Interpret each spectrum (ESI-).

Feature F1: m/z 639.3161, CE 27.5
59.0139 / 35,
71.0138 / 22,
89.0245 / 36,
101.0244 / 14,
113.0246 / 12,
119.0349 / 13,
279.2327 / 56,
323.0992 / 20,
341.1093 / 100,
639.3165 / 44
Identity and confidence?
Fragments with one fitting formula: 119.0349 C4H7O4-, 113.0246 C5H5O3-, 101.0244 C4H5O3-, 89.0245 C3H5O3-, 71.0138 C3H3O2-, 59.0139 C2H3O2-. Commonly read as 89.0245 (lactate), though other structures fit.

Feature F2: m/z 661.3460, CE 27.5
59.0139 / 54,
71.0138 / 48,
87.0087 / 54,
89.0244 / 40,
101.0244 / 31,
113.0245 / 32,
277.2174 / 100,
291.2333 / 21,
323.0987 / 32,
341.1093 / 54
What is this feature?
Ion C32H53O14-, likely [M+CH3COO]- of C30H50O12; structure open.
Peak formulas, by exact mass: 59.0139: C2H3O2-; 71.0138: C3H3O2-; 87.0087: C3H3O3-; 89.0244: C3H5O3-; 101.0244: C4H5O3-; 113.0245: C5H5O3-; 277.2174: C18H29O2-; 291.2333: C19H31O2-; 323.0987: C12H19O10-; 341.1093: C12H21O11-
Ranked candidates for C30H50O12 [M+CH3COO]-: 20% CCC=CCC=CCC=CCCCCCCCC(=O)OCC1OC(OC2(CO)OC(CO)C(O)C2O)C(O)C(O)C1O; 4% CCC=CCC=CCC=CCCCCCCCC(=O)OCC1OC(OC2OC(CO)C(O)C(O)C2O)C(O)C(O)C1O (in silico); 3% CCC=CCC=CCC=CCCCCCCCC(=O)OCC1(OC2OC(CO)C(O)C(O)C2O)OC(CO)C(O)C1O; 73% none of these

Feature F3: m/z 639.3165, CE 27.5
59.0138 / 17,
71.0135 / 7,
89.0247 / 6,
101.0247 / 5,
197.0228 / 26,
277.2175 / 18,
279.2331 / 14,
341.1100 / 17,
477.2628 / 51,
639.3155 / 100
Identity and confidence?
Ion formula probably C36H47O10-.
Peak formulas, by exact mass: 59.0138: C2H3O2-; 71.0135: C3H3O2-; 89.0247: C3H5O3-; 101.0247: C4H5O3-; 277.2175: C18H29O2-; 279.2331: C18H31O2-; 477.2628: C30H37O5-; 639.3155: precursor

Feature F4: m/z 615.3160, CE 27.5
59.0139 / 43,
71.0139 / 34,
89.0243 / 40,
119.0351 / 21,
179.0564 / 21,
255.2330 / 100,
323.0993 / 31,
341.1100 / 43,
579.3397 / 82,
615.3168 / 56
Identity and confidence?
Mass differences fit HCl to 579.3397. Fragments with one fitting formula: 119.0351 C4H7O4-, 89.0243 C3H5O3-, 71.0139 C3H3O2-, 59.0139 C2H3O2-. Commonly read as 89.0243 (lactate), though other structures fit.

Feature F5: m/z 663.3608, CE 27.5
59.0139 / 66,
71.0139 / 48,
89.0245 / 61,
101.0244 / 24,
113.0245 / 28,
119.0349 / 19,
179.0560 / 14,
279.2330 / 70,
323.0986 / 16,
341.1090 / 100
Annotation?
Tentatively CCCCCC=CCC=CCCCCCCCC(=O)OCC1OC(OC2OC(CO)C(O)C(O)C2O)C(O)C(O)C1O or a related isomer (C30H52O12, [M+CH3COO]-).
Peak formulas, by exact mass: 59.0139: C2H3O2-; 71.0139: C3H3O2-; 89.0245: C3H5O3-; 101.0244: C4H5O3-; 113.0245: C5H5O3-; 119.0349: C4H7O4-; 179.0560: C6H11O6-; 279.2330: C18H31O2-; 323.0986: C12H19O10-; 341.1090: C12H21O11-
Ranked candidates for C30H52O12 [M+CH3COO]-: 20% CCCCCC=CCC=CCCCCCCCC(=O)OCC1OC(OC2(CO)OC(CO)C(O)C2O)C(O)C(O)C1O; 8% CCCCCC=CCC=CCCCCCCCC(=O)OCC1OC(OC2OC(CO)C(O)C(O)C2O)C(O)C(O)C1O; 5% CCCCCC=CCC=CCCCCCCCC(=O)OCC1OC(CO)(OC2OC(CO)C(O)C(O)C2O)C(O)C1O; 4% CCCCCC=CCC=CCCCCCCCC(=O)OCC1(OC2OC(CO)C(O)C(O)C2O)OC(CO)C(O)C1O; 63% none of these

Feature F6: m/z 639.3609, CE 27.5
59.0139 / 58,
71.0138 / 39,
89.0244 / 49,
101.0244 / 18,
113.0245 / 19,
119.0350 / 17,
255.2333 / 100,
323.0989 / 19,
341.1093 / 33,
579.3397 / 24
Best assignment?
Ion C30H55O14-, likely [M+CH3COO]- of C28H52O12; structure open.
Peak formulas, by exact mass: 59.0139: C2H3O2-; 71.0138: C3H3O2-; 89.0244: C3H5O3-; 101.0244: C4H5O3-; 113.0245: C5H5O3-; 119.0350: C4H7O4-; 255.2333: C16H31O2-; 323.0989: C12H19O10-; 341.1093: C12H21O11-; 579.3397: C28H51O12-
Ranked candidates for C28H52O12 [M+CH3COO]-: 6% alpha,alpha'-Trehalose 6-palmitate, CCCCCCCCCCCCCCCC(=O)OCC1OC(OC2OC(CO)C(O)C(O)C2O)C(O)C(O)C1O; 5% CCCCCCCCCCCCCCCC(=O)OC1C(CO)OC(OC2(CO)OC(CO)C(O)C2O)C(O)C1O; 89% none of these

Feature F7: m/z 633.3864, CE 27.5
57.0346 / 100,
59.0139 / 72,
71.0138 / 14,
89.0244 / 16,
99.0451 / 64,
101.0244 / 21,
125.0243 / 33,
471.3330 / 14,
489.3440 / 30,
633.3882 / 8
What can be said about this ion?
Ion formula probably C32H57O12-.
Peak formulas, by exact mass: 57.0346: C3H5O-; 59.0139: C2H3O2-; 71.0138: C3H3O2-; 89.0244: C3H5O3-; 99.0451: C5H7O2-; 101.0244: C4H5O3-; 125.0243: C6H5O3-; 471.3330: C26H47O7-; 489.3440: C26H49O8-; 633.3882: precursor

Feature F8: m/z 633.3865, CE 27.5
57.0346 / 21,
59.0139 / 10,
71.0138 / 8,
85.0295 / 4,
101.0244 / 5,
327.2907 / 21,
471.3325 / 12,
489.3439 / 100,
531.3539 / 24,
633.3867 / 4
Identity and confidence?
Ion formula probably C32H57O12-.
Peak formulas, by exact mass: 57.0346: C3H5O-; 59.0139: C2H3O2-; 71.0138: C3H3O2-; 101.0244: C4H5O3-; 327.2907: C20H39O3-; 471.3325: C26H47O7-; 489.3439: C26H49O8-; 531.3539: C28H51O9-; 633.3867: precursor

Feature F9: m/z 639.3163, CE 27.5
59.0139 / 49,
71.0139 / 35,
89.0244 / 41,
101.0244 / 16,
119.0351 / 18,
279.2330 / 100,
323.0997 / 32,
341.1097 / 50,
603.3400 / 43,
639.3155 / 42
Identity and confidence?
Mass differences fit HCl to 603.3400. Fragments with one fitting formula: 119.0351 C4H7O4-, 101.0244 C4H5O3-, 89.0244 C3H5O3-, 71.0139 C3H3O2-, 59.0139 C2H3O2-. Commonly read as 89.0244 (lactate), though other structures fit.

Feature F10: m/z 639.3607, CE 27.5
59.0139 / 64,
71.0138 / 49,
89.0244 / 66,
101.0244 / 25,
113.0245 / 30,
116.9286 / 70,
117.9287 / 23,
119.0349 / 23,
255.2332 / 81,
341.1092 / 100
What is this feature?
Ion C30H55O14-, likely [M+CH3COO]- of C28H52O12; structure open.
Peak formulas, by exact mass: 59.0139: C2H3O2-; 71.0138: C3H3O2-; 89.0244: C3H5O3-; 101.0244: C4H5O3-; 113.0245: C5H5O3-; 119.0349: C4H7O4-; 255.2332: C16H31O2-; 341.1092: C12H21O11-
Ranked candidates for C28H52O12 [M+CH3COO]-: 6% alpha,alpha'-Trehalose 6-palmitate, CCCCCCCCCCCCCCCC(=O)OCC1OC(OC2OC(CO)C(O)C(O)C2O)C(O)C(O)C1O; 5% CCCCCCCCCCCCCCCC(=O)OC1C(CO)OC(OC2(CO)OC(CO)C(O)C2O)C(O)C1O; 89% none of these

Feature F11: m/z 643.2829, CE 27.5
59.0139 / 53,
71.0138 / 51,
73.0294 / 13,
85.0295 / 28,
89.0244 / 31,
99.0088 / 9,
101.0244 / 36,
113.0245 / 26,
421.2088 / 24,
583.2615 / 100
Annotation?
Tentatively C=CC(CCCCC)OC1OC(CO)C(O)C(O)C1OC1OC(COC2OCC(O)C(O)C2O)C(O)C(O)C1O or a related isomer (C25H44O15, [M+CH3COO]-).
Peak formulas, by exact mass: 59.0139: C2H3O2-; 71.0138: C3H3O2-; 73.0294: C3H5O2-; 85.0295: C4H5O2-; 89.0244: C3H5O3-; 99.0088: C4H3O3-; 101.0244: C4H5O3-; 113.0245: C5H5O3-; 421.2088: C19H33O10-; 583.2615: C25H43O15-

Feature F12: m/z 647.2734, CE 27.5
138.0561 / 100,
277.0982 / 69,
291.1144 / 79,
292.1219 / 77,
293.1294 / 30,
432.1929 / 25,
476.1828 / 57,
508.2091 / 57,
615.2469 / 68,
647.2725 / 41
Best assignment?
Mass differences fit CH4O to 615.2469. Fragments with one fitting formula: 138.0561 C7H8NO2-.

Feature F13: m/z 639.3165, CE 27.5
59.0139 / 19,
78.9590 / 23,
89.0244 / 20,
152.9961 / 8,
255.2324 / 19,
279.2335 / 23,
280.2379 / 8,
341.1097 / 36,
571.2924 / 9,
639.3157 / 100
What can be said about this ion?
Fragments with one fitting formula: 89.0244 C3H5O3-, 59.0139 C2H3O2-. Commonly read as 89.0244 (lactate), though other structures fit.

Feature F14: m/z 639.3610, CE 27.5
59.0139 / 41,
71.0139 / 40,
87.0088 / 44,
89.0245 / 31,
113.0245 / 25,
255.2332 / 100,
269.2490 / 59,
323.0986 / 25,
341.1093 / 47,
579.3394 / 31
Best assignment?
Ion C30H55O14-, likely [M+CH3COO]- of C28H52O12; structure open.
Peak formulas, by exact mass: 59.0139: C2H3O2-; 71.0139: C3H3O2-; 87.0088: C3H3O3-; 89.0245: C3H5O3-; 113.0245: C5H5O3-; 255.2332: C16H31O2-; 269.2490: C17H33O2-; 323.0986: C12H19O10-; 341.1093: C12H21O11-; 579.3394: C28H51O12-
Ranked candidates for C28H52O12 [M+CH3COO]-: 6% alpha,alpha'-Trehalose 6-palmitate, CCCCCCCCCCCCCCCC(=O)OCC1OC(OC2OC(CO)C(O)C(O)C2O)C(O)C(O)C1O; 5% CCCCCCCCCCCCCCCC(=O)OC1C(CO)OC(OC2(CO)OC(CO)C(O)C2O)C(O)C1O; 89% none of these

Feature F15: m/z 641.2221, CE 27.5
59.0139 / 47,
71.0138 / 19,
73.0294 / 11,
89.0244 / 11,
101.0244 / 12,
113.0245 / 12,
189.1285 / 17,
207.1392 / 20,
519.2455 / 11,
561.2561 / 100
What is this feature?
Mass differences fit HPO3 to 561.2561. Candidate ion formulas, none certain: C26H42O16P-, score 0.82. If C26H42O16P-: fragments: 561.2561 C26H41O13-, 519.2455 C24H39O12-, 207.1392 C13H19O2-, 189.1285 C13H17O-, 113.0245 C5H5O3-, 101.0244 C4H5O3-, 89.0244 C3H5O3-, 73.0294 C3H5O2-, 71.0138 C3H3O2-, 59.0139 C2H3O2-.

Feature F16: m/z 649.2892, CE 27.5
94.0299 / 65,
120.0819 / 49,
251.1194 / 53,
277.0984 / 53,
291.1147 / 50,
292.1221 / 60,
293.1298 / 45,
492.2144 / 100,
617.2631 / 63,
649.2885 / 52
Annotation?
Mass differences fit CH4O to 617.2631. Fragments with one fitting formula: 120.0819 C8H10N-, 94.0299 C5H4NO-.

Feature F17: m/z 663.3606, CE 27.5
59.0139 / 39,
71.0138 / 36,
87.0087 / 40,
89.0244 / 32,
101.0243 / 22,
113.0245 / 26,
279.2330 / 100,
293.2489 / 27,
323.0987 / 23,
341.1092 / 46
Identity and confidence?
Tentatively CCCCCC=CCC=CCCCCCCCC(=O)OCC1OC(OC2OC(CO)C(O)C(O)C2O)C(O)C(O)C1O or a related isomer (C30H52O12, [M+CH3COO]-).
Peak formulas, by exact mass: 59.0139: C2H3O2-; 71.0138: C3H3O2-; 87.0087: C3H3O3-; 89.0244: C3H5O3-; 101.0243: C4H5O3-; 113.0245: C5H5O3-; 279.2330: C18H31O2-; 293.2489: C19H33O2-; 323.0987: C12H19O10-; 341.1092: C12H21O11-
Ranked candidates for C30H52O12 [M+CH3COO]-: 20% CCCCCC=CCC=CCCCCCCCC(=O)OCC1OC(OC2(CO)OC(CO)C(O)C2O)C(O)C(O)C1O; 8% CCCCCC=CCC=CCCCCCCCC(=O)OCC1OC(OC2OC(CO)C(O)C(O)C2O)C(O)C(O)C1O; 5% CCCCCC=CCC=CCCCCCCCC(=O)OCC1OC(CO)(OC2OC(CO)C(O)C(O)C2O)C(O)C1O; 4% CCCCCC=CCC=CCCCCCCCC(=O)OCC1(OC2OC(CO)C(O)C(O)C2O)OC(CO)C(O)C1O; 63% none of these

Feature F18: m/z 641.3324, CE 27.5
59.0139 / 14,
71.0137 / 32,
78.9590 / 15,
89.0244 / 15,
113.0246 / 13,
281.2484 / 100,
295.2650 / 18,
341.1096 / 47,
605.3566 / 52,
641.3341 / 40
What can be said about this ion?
Mass differences fit HCl to 605.3566. Fragments with one fitting formula: 113.0246 C5H5O3-, 89.0244 C3H5O3-, 71.0137 C3H3O2-, 59.0139 C2H3O2-.

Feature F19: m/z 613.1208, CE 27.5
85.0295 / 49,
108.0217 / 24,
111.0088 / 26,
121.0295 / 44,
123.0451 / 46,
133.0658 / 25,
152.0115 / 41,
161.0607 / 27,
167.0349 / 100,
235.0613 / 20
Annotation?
Candidate ion formulas, none certain: C29H25O15-, score 0.76. The first would be C29H26O15 as [M-H]-. If C29H25O15-: fragments: 235.0613 C12H11O5-, 167.0349 C8H7O4-, 161.0607 C10H9O2-, 133.0658 C9H9O-, 123.0451 C7H7O2-, 121.0295 C7H5O2-, 111.0088 C5H3O3-, 85.0295 C4H5O2-.

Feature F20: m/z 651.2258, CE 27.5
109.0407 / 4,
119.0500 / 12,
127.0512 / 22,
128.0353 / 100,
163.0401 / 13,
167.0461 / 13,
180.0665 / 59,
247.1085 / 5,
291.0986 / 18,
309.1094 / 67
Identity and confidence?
Candidate ion formulas, none certain: C26H39N2O17-, score 0.60. If C26H39N2O17-: assigned ions: 309.1094 C14H17N2O6-, 291.0986 C14H15N2O5-, 247.1085 C13H15N2O3-, 180.0665 C9H10NO3-, 167.0461 C7H7N2O3-, 163.0401 C9H7O3-, 128.0353 C5H6NO3-, 127.0512 C5H7N2O2-, 119.0500 C8H7O-, 109.0407 C5H5N2O-.

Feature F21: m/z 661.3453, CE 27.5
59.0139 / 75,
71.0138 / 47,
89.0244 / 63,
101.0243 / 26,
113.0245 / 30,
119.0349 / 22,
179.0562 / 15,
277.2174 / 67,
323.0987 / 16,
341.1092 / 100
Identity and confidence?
Ion C32H53O14-, likely [M+CH3COO]- of C30H50O12; structure open.
Peak formulas, by exact mass: 59.0139: C2H3O2-; 71.0138: C3H3O2-; 89.0244: C3H5O3-; 101.0243: C4H5O3-; 113.0245: C5H5O3-; 119.0349: C4H7O4-; 179.0562: C6H11O6-; 277.2174: C18H29O2-; 323.0987: C12H19O10-; 341.1092: C12H21O11-
Ranked candidates for C30H50O12 [M+CH3COO]-: 20% CCC=CCC=CCC=CCCCCCCCC(=O)OCC1OC(OC2(CO)OC(CO)C(O)C2O)C(O)C(O)C1O; 4% CCC=CCC=CCC=CCCCCCCCC(=O)OCC1OC(OC2OC(CO)C(O)C(O)C2O)C(O)C(O)C1O (in silico); 3% CCC=CCC=CCC=CCCCCCCCC(=O)OCC1(OC2OC(CO)C(O)C(O)C2O)OC(CO)C(O)C1O; 73% none of these

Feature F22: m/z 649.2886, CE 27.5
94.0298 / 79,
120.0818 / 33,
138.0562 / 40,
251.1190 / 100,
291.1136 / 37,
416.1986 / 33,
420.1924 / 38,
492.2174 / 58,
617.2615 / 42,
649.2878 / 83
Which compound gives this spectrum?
Mass differences fit CH4O to 617.2615. Fragments with one fitting formula: 138.0562 C7H8NO2-, 120.0818 C8H10N-, 94.0298 C5H4NO-.

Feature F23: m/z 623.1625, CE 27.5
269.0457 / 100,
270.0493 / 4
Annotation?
Ion C28H31O16-, likely [M+HCOO]- of C27H30O14; structure open.
Peak formulas, by exact mass: 269.0457: C15H9O5-

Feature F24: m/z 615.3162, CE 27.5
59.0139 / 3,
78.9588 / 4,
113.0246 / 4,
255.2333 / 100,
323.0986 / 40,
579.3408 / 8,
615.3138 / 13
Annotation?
Ion formula probably C28H52ClO12-.
Peak formulas, by exact mass: 113.0246: C5H5O3-; 255.2333: C16H31O2-; 323.0986: C12H19O10-; 615.3138: precursor
Ranked candidates for C28H52O12 [M+Cl]-: 16% CCCCCCCCCCCCCCCC(=O)OCC1OC(OC2(CO)OC(CO)C(O)C2O)C(O)C(O)C1O; 6% CCCCCCCCCCCCCCCC(=O)OCC1OC(CO)(OC2OC(CO)C(O)C(O)C2O)C(O)C1O; 5% alpha,alpha'-Trehalose 6-palmitate, CCCCCCCCCCCCCCCC(=O)OCC1OC(OC2OC(CO)C(O)C(O)C2O)C(O)C(O)C1O; 4% 2-O-hexadecanoyl-alpha,alpha-trehalose, CCCCCCCCCCCCCCCC(=O)OC1C(OC2OC(CO)C(O)C(O)C2O)OC(CO)C(O)C1O; 4% CCCCCCCCCCCCCCCC(=O)OCC1(OC2OC(CO)C(O)C(O)C2O)OC(CO)C(O)C1O; 65% none of these

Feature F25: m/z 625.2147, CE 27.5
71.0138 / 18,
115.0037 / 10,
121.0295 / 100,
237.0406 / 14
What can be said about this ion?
Ion formula probably C29H37O15-.
Peak formulas, by exact mass: 71.0138: C3H3O2-; 115.0037: C4H3O4-; 121.0295: C7H5O2-; 237.0406: C11H9O6-

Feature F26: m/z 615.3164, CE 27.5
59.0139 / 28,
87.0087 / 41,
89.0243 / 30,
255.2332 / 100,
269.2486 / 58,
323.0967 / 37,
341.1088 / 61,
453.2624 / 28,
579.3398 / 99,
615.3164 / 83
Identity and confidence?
Mass differences fit HCl to 579.3398, C6H10O5 to 453.2624. Fragments with one fitting formula: 89.0243 C3H5O3-, 87.0087 C3H3O3-, 59.0139 C2H3O2-. Commonly read as 89.0243 (lactate), though other structures fit.

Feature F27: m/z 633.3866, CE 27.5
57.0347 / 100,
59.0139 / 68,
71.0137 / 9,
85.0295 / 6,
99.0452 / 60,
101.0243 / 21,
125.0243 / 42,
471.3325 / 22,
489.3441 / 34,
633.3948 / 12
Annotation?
Ion formula probably C32H57O12-.
Peak formulas, by exact mass: 57.0347: C3H5O-; 59.0139: C2H3O2-; 71.0137: C3H3O2-; 85.0295: C4H5O2-; 99.0452: C5H7O2-; 101.0243: C4H5O3-; 125.0243: C6H5O3-; 471.3325: C26H47O7-; 489.3441: C26H49O8-

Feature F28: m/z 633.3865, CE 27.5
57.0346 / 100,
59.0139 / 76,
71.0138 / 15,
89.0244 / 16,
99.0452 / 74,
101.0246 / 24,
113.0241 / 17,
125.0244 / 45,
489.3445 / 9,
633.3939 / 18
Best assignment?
Ion formula probably C32H57O12-.
Peak formulas, by exact mass: 57.0346: C3H5O-; 59.0139: C2H3O2-; 71.0138: C3H3O2-; 89.0244: C3H5O3-; 99.0452: C5H7O2-; 101.0246: C4H5O3-; 113.0241: C5H5O3-; 125.0244: C6H5O3-; 489.3445: C26H49O8-

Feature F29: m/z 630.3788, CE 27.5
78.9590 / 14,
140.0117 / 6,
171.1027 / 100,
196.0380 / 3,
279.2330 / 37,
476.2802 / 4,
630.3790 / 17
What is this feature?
Ion formula probably C32H57NO9P-.
Peak formulas, by exact mass: 78.9590: O3P-; 140.0117: C2H7NO4P-; 171.1027: C9H15O3-; 279.2330: C18H31O2-; 630.3790: precursor

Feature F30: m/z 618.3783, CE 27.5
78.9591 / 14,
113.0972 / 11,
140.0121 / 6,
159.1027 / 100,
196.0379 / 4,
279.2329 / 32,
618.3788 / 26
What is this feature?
Candidate ion formulas, none certain: C31H57NO9P-, score 0.78. The first would be C31H58NO9P as [M-H]-. If C31H57NO9P-: assigned ions: 279.2329 C18H31O2-, 159.1027 C8H15O3-, 140.0121 C2H7NO4P-, 113.0972 C7H13O-, 78.9591 O3P-.

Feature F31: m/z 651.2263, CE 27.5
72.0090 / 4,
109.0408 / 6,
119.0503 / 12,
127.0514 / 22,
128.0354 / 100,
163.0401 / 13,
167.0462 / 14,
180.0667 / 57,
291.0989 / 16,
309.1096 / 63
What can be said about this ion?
Fragments with one fitting formula: 128.0354 C5H6NO3-, 127.0514 C5H7N2O2-, 109.0408 C5H5N2O-. Candidate ion formulas, none certain: C26H39N2O17-, score 0.22.

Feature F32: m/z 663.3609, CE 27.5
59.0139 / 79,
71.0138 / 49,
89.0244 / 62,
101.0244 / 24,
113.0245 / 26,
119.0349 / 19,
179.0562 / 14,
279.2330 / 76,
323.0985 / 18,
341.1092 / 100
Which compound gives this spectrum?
Tentatively CCCCCC=CCC=CCCCCCCCC(=O)OCC1OC(OC2OC(CO)C(O)C(O)C2O)C(O)C(O)C1O or a related isomer (C30H52O12, [M+CH3COO]-).
Peak formulas, by exact mass: 59.0139: C2H3O2-; 71.0138: C3H3O2-; 89.0244: C3H5O3-; 101.0244: C4H5O3-; 113.0245: C5H5O3-; 119.0349: C4H7O4-; 179.0562: C6H11O6-; 279.2330: C18H31O2-; 323.0985: C12H19O10-; 341.1092: C12H21O11-
Ranked candidates for C30H52O12 [M+CH3COO]-: 20% CCCCCC=CCC=CCCCCCCCC(=O)OCC1OC(OC2(CO)OC(CO)C(O)C2O)C(O)C(O)C1O; 8% CCCCCC=CCC=CCCCCCCCC(=O)OCC1OC(OC2OC(CO)C(O)C(O)C2O)C(O)C(O)C1O; 5% CCCCCC=CCC=CCCCCCCCC(=O)OCC1OC(CO)(OC2OC(CO)C(O)C(O)C2O)C(O)C1O; 4% CCCCCC=CCC=CCCCCCCCC(=O)OCC1(OC2OC(CO)C(O)C(O)C2O)OC(CO)C(O)C1O; 63% none of these

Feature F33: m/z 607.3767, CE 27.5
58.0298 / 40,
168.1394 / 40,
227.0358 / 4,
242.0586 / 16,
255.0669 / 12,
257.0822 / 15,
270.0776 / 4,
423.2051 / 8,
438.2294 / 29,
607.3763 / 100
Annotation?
Fragments with one fitting formula: 168.1394 C10H18NO-, 58.0298 C2H4NO-.

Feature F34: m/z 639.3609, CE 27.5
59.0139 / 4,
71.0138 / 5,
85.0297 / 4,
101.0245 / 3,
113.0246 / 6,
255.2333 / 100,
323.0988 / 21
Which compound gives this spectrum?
Ion C30H55O14-, likely [M+CH3COO]- of C28H52O12; structure open.
Peak formulas, by exact mass: 59.0139: C2H3O2-; 71.0138: C3H3O2-; 85.0297: C4H5O2-; 113.0246: C5H5O3-; 255.2333: C16H31O2-; 323.0988: C12H19O10-
Ranked candidates for C28H52O12 [M+CH3COO]-: 6% alpha,alpha'-Trehalose 6-palmitate, CCCCCCCCCCCCCCCC(=O)OCC1OC(OC2OC(CO)C(O)C(O)C2O)C(O)C(O)C1O; 5% CCCCCCCCCCCCCCCC(=O)OC1C(CO)OC(OC2(CO)OC(CO)C(O)C2O)C(O)C1O; 89% none of these

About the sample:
Species named by the depositors: Glycine max
Mass spectrometer: Q Exactive
Project: Reference metabolome of Glycine max, several tissues, redundant spectra removed
